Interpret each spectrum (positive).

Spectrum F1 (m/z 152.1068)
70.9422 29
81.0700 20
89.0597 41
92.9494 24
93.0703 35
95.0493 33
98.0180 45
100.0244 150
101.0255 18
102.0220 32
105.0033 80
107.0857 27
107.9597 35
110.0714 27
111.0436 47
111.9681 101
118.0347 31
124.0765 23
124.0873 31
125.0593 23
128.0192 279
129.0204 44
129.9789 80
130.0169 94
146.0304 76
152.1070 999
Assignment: Best ion formula, uncertain: C9H14NO+. This scan alone may not settle the call. RT = 109 s

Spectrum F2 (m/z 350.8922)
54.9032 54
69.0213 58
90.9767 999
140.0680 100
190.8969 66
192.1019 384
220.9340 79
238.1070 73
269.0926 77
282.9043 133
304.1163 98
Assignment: Likely inorganic or metal-containing ion. This scan alone may not settle the call. RT = 111 s

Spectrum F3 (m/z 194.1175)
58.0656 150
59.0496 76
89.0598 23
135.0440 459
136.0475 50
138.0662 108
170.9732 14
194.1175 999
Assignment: [M]+ of C11H16NO2; best candidate, uncertain: (4-carboxyphenyl)methyl-trimethylazanium, C[N+](C)(C)Cc1ccc(C(=O)O)cc1. RT = 112 s.
Annotated peaks: 194.1175 precursor; 135.0440 C8H7O2+ (loss of C3H9N); 59.0496 C3H7O+; 58.0656 C3H8N+
Chance of each structure for C11H16NO2 [M]+: (4-carboxyphenyl)methyl-trimethylazanium, C[N+](C)(C)Cc1ccc(C(=O)O)cc1, p=55%; (3-carboxyphenyl)methyl-trimethylazanium, C[N+](C)(C)Cc1cccc(C(=O)O)c1, p=6%; not listed, p=39%

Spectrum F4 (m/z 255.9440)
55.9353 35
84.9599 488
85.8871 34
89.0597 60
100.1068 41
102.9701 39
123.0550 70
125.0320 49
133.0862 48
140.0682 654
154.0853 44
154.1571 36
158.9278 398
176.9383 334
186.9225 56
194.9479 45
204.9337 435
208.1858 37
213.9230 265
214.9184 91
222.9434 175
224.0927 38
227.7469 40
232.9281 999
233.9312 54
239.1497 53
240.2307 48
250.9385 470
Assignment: Likely inorganic or metal-containing ion. RT = 112 s

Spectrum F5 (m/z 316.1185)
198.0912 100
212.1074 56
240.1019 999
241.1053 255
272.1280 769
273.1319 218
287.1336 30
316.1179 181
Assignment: Best ion formula, uncertain: C17H18NO5+. RT = 113 s.
Annotated peaks: 316.1179 precursor; 272.1280 C16H18NO3+ (loss of CO2); 240.1019 C15H14NO2+ (loss of C2H4O3); 212.1074 C14H14NO+; 198.0912 C13H12NO+

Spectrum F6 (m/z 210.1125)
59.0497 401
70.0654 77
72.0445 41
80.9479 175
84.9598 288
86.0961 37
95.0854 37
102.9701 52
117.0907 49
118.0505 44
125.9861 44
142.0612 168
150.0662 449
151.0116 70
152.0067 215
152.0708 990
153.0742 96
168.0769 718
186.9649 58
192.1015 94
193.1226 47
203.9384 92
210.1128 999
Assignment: Ion formula C11H16NO3+; adduct and structure open. This scan alone may not settle the call. RT = 114 s

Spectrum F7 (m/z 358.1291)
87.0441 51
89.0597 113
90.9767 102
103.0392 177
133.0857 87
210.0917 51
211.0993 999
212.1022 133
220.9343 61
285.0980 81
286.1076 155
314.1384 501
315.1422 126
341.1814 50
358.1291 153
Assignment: Best ion formula, uncertain: C19H20NO6+. Another ion of the same compound would help confirm this. RT = 114 s.
Annotated peaks: 358.1291 precursor; 314.1384 C18H20NO4+ (loss of CO2); 286.1076 C16H16NO4+ (loss of C3H4O2); 211.0993 C14H13NO+•; 210.0917 C14H12NO+; 133.0857 C6H13O3+; 103.0392 C4H7O3+; 89.0597 C4H9O2+; 87.0441 C4H7O2+

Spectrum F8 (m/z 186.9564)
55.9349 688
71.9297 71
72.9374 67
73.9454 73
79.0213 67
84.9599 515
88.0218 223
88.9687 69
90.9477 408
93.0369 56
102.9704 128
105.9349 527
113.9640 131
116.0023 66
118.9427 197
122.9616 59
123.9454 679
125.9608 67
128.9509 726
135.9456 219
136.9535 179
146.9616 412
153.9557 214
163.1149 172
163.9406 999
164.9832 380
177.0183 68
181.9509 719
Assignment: Likely inorganic or metal-containing ion. RT = 115 s

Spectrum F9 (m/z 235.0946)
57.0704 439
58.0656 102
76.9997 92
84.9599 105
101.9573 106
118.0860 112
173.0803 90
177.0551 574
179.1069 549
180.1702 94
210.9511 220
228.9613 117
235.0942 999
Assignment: By mass alone: 118.0860 C5H12NO2+, 58.0656 C3H8N+, 57.0704 C4H9+. RT = 116 s

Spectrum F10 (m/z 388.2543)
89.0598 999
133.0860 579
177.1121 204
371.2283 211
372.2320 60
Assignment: Likely Octaethylene glycol, OCCOCCOCCOCCOCCOCCOCCOCCO (C16H34O9, [M+NH4]+). Class: Organooxygen compounds. RT = 116 s.
Annotated peaks: 371.2283 C16H35O9+ (loss of NH3); 177.1121 C8H17O4+ from *CCOCCOCCOCCO; 133.0860 C6H13O3+ from *CCOCCOCCO; 89.0598 C4H9O2+ from *CCOCCO
Chance of each structure for C16H34O9 [M+NH4]+: Octaethylene glycol, OCCOCCOCCOCCOCCOCCOCCOCCO, p=90%; not listed, p=10%

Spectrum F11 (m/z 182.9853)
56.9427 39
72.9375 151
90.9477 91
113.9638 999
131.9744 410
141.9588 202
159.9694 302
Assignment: Likely inorganic or metal-containing ion. RT = 117 s

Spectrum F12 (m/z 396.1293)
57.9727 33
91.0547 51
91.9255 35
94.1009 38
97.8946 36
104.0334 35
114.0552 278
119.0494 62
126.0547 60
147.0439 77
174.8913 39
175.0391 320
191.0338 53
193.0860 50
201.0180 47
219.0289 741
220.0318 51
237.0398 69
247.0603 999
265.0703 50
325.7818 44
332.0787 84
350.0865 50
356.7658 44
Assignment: Candidate ion formulas, none certain: C18H22NO9+ 0.78. If C18H22NO9+: peaks explained: 350.0865 C16H16NO8+, 265.0703 C13H13O6+, 247.0603 C13H11O5+, 237.0398 C11H9O6+, 219.0289 C11H7O5+, 193.0860 C11H13O3+, 191.0338 C10H7O4+, 175.0391 C10H7O3+, 147.0439 C9H7O2+, 119.0494 C8H7O+, 91.0547 C7H7+. RT = 118 s

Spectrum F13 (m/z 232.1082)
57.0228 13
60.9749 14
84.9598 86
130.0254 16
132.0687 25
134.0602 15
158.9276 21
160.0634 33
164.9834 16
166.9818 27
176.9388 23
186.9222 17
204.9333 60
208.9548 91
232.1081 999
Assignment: Likely inorganic or metal-containing ion. This scan alone may not settle the call. RT = 119 s

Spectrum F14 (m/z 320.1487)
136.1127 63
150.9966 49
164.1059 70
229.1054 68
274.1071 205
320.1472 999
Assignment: Mass differences fit C2H6O to 274.1071. By mass alone: 136.1127 C9H14N+. RT = 120 s

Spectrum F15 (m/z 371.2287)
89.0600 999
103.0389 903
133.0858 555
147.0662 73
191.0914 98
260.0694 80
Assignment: Likely Octaethylene glycol, OCCOCCOCCOCCOCCOCCOCCOCCO (C16H34O9, [M+H]+). Class: Organooxygen compounds. RT = 121 s.
Annotated peaks: 191.0914 C8H15O5+; 147.0662 C6H11O4+; 133.0858 C6H13O3+ from *CCOCCOCCO; 103.0389 C4H7O3+; 89.0600 C4H9O2+ from *CCOCCO
Chance of each structure for C16H34O9 [M+H]+: Octaethylene glycol, OCCOCCOCCOCCOCCOCCOCCOCCO, p=87%; not listed, p=13%

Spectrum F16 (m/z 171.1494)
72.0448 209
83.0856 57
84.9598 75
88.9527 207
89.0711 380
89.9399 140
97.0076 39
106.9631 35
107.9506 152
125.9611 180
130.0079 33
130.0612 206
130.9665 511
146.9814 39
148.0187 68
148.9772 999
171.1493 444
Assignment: Best ion formula, uncertain: C9H19N2O+. Much of the strong signal is not assigned to this ion. RT = 121 s

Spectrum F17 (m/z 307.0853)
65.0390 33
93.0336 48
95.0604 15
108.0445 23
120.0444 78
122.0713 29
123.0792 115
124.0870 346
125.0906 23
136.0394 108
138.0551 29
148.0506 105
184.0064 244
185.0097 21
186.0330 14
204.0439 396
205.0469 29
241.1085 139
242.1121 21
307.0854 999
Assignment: Likely Cc1cc(C)nc(NS(=O)(=O)c2ccc(NC=O)cc2)n1 (C13H14N4O3S, [M+H]+). Class: Benzene and substituted derivatives. RT = 121 s.
Annotated peaks: 307.0854 precursor; 241.1085 C13H13N4O+ (loss of H2O2S); 204.0439 C6H10N3O3S+; 184.0064 C7H6NO3S+ from *S(=O)(=O)c1ccc(NC=O)cc1; 148.0506 C7H6N3O+; 138.0551 C7H8NO2+; 136.0394 C7H6NO2+; 124.0870 C6H10N3+ from *Nc1nc(C)cc(C)n1; 123.0792 C6H9N3+•; 122.0713 C6H8N3+ from *Nc1nc(C)cc(C)n1; 120.0444 C7H6NO+ from *c1ccc(NC=O)cc1; 108.0445 C6H6NO+; 93.0336 C6H5O+; 65.0390 C5H5+
Chance of each structure for C13H14N4O3S [M+H]+: Cc1cc(C)nc(NS(=O)(=O)c2ccc(NC=O)cc2)n1, p=73%; not listed, p=27%

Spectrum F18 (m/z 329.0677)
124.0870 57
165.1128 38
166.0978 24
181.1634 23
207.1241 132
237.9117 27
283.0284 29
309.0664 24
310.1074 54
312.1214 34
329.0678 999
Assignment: Ion formula C13H14N4NaO3S+; adduct and structure open. Another ion of the same compound would help confirm this. RT = 122 s

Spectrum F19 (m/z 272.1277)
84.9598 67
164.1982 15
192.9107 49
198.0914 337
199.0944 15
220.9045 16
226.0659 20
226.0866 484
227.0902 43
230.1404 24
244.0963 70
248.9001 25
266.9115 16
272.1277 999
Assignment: Likely formula C16H17NO3 ([M+H]+, ion C16H18NO3+). RT = 122 s.
Annotated peaks: 272.1277 precursor; 244.0963 C14H14NO3+ (loss of C2H4); 226.0866 C14H12NO2+ (loss of C2H6O); 198.0914 C13H12NO+ (loss of C3H6O2)

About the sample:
Organism or sample type: Mus musculus
Acquired on: Q Exactive
Preparation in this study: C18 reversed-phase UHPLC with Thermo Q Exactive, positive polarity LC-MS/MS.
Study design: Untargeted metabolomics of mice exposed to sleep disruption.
Strain: C57BL/6N
Method: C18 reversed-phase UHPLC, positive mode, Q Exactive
Run type: standard
Material: standard mix
Project: ONR MouseStudy
